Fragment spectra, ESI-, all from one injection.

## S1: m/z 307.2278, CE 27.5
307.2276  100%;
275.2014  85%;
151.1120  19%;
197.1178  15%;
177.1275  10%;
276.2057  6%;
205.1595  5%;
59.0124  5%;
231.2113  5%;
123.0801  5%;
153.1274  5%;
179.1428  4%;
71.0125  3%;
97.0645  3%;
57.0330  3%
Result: Best ion formula, uncertain: C19H31O3-. This spectrum alone may not be enough to confirm it.
Chance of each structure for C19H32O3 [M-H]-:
  13-methoxyoctadeca-9,11,15-trienoic acid, CCC=CCC(C=CC=CCCCCCCCC(=O)O)OC, p=18%
  CCCCCC=CC(C=CCC=CCCCCC(=O)O)OC, p=6%
  9-methoxyoctadeca-10,12,15-trienoic acid, CCC=CCC=CC=CC(CCCCCCCC(=O)O)OC, p=3%
  something else, p=73%
Annotated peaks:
  151.1120 C10H15O-
  197.1178 C11H17O3-
  205.1595 C14H21O-
  231.2113 C17H27- loss of C2H4O3
  275.2014 C18H27O2- loss of CH4O
  307.2276 C19H31O3- precursor

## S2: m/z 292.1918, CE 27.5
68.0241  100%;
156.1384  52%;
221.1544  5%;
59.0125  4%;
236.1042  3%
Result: Tentatively Nonivamide, CCCCCCCCC(=O)NCc1ccc(O)c(OC)c1 (C17H27NO3, [M-H]-). Some main peaks are unassigned, so the spectrum may be mixed.

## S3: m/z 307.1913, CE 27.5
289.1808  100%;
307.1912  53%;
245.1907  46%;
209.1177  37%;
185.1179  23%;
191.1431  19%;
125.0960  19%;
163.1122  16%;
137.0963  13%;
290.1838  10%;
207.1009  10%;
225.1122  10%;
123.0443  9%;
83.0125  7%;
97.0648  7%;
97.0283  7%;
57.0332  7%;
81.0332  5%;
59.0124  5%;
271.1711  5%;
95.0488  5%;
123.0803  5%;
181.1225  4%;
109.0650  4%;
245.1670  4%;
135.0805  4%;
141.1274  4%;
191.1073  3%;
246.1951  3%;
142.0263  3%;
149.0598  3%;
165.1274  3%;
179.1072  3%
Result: Ranked ion formulas (unconfirmed): C18H27O4- (39% of fragment height). Under C18H27O4-: fragments: 289.1808 C18H25O3-, 271.1711 C18H23O2-, 245.1907 C17H25O-, 209.1177 C12H17O3-, 185.1179 C10H17O3-, 163.1122 C11H15O-, 137.0963 C9H13O-, 123.0443 C7H7O2-. Mass differences fit H2O to 289.1808.

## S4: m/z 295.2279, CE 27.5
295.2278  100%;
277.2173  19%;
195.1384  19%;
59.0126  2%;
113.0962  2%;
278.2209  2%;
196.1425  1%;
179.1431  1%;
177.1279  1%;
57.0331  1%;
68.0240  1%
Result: A weak lead: FA 18:2;O, C18H32O3, [M-H]-.
Annotated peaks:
  177.1279 C12H17O-
  195.1384 C12H19O2-
  277.2173 C18H29O2- loss of H2O
  295.2278 C18H31O3- precursor

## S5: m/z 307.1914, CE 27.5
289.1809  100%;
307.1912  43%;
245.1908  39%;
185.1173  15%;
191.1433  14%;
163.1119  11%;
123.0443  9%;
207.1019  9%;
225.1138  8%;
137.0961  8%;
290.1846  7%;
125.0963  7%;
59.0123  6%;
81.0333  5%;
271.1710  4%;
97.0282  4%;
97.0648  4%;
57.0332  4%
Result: Best ion formula, uncertain: C18H27O4-. This spectrum alone may not be enough to confirm it.
Annotated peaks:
  123.0443 C7H7O2-
  125.0963 C8H13O-
  163.1119 C11H15O-
  191.1433 C13H19O-
  207.1019 C12H15O3-
  225.1138 C12H17O4- loss of C6H10
  245.1908 C17H25O- loss of CH2O3
  271.1710 C18H23O2- loss of 2 H2O
  289.1809 C18H25O3- loss of H2O
  307.1912 C18H27O4- precursor

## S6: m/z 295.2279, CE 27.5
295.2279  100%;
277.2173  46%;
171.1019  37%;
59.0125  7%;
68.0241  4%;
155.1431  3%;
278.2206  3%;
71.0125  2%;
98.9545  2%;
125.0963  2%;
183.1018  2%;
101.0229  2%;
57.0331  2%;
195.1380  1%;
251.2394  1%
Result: Best ion formula, uncertain: C18H31O3-. This spectrum alone may not be enough to confirm it.
Annotated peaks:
  125.0963 C8H13O-
  171.1019 C9H15O3-
  277.2173 C18H29O2- loss of H2O
  295.2279 C18H31O3- precursor

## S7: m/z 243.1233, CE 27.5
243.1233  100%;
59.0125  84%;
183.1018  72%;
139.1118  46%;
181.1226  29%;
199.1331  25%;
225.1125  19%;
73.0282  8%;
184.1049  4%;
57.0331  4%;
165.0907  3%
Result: Mass differences fit H2O to 225.1125, CO2 to 199.1331, C2H4O2 to 183.1018.

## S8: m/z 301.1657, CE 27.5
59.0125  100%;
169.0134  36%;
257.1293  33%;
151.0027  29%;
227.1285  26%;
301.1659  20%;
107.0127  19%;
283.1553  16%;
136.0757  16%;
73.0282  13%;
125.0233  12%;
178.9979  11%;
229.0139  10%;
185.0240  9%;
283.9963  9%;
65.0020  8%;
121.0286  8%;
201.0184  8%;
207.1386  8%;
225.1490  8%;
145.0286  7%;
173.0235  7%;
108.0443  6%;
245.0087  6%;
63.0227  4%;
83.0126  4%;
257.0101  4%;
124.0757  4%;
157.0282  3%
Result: Composition C15H25O6-; not identified further.

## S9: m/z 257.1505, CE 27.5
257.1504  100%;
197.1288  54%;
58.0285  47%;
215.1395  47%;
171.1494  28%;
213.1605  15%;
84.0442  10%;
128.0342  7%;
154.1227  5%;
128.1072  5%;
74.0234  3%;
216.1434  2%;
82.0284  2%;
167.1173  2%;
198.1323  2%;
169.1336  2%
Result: Best ion formula, uncertain: C12H21N2O4-. This spectrum alone may not be enough to confirm it.
Annotated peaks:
  128.1072 C7H14NO-
  171.1494 C9H19N2O- loss of C3H2O3
  197.1288 C10H17N2O2- loss of C2H4O2
  213.1605 C11H21N2O2- loss of CO2
  215.1395 C10H19N2O3- loss of C2H2O
  257.1504 C12H21N2O4- precursor

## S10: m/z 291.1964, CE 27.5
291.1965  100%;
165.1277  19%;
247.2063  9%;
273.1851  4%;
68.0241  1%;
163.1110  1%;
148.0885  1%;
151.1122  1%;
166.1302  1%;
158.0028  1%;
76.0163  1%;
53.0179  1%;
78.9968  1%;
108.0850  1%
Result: Best ion formula, uncertain: C18H27O3-. This spectrum alone may not be enough to confirm it.
Annotated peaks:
  151.1122 C10H15O-
  165.1277 C11H17O-
  247.2063 C17H27O- loss of CO2
  273.1851 C18H25O2- loss of H2O
  291.1965 C18H27O3- precursor

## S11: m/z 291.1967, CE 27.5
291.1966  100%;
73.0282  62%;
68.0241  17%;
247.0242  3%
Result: Best ion formula, uncertain: C18H27O3-.

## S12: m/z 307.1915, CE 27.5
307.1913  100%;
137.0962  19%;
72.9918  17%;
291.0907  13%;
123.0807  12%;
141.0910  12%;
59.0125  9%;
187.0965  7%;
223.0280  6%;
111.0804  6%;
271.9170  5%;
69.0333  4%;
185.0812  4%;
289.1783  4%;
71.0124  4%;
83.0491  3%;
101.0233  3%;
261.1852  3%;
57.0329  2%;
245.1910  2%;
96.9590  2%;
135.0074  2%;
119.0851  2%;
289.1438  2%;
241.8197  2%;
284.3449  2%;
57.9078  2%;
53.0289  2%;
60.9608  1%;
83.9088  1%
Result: Composition C18H27O4-; not identified further.

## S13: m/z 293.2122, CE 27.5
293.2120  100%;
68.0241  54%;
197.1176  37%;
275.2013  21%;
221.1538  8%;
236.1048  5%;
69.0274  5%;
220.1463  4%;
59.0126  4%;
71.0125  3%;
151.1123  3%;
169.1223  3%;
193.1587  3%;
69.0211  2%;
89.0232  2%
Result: Composition C18H29O3-; not identified further.
Annotated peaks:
  151.1123 C10H15O-
  197.1176 C11H17O3- loss of C7H12
  221.1538 C14H21O2- loss of C4H8O
  275.2013 C18H27O2- loss of H2O
  293.2120 C18H29O3- precursor

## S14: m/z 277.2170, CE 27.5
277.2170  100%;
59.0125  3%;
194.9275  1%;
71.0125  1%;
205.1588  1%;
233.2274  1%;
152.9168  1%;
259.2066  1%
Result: Mass differences fit H2O to 259.2066, CO2 to 233.2274.

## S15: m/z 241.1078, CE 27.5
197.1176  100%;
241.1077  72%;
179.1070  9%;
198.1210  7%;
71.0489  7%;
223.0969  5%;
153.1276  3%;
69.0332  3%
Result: Best ion formula, uncertain: C12H17O5-. This spectrum alone may not be enough to confirm it.
Annotated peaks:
  179.1070 C11H15O2- loss of CH2O3
  197.1176 C11H17O3- loss of CO2
  223.0969 C12H15O4- loss of H2O
  241.1077 C12H17O5- precursor

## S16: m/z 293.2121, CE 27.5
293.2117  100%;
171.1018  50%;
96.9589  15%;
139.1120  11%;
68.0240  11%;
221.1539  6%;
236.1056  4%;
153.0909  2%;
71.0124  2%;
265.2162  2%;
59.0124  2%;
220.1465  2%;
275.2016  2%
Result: Best ion formula, uncertain: C18H29O3-. This spectrum alone may not be enough to confirm it.
Annotated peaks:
  139.1120 C9H15O-
  171.1018 C9H15O3-
  221.1539 C14H21O2- loss of C4H8O
  293.2117 C18H29O3- precursor
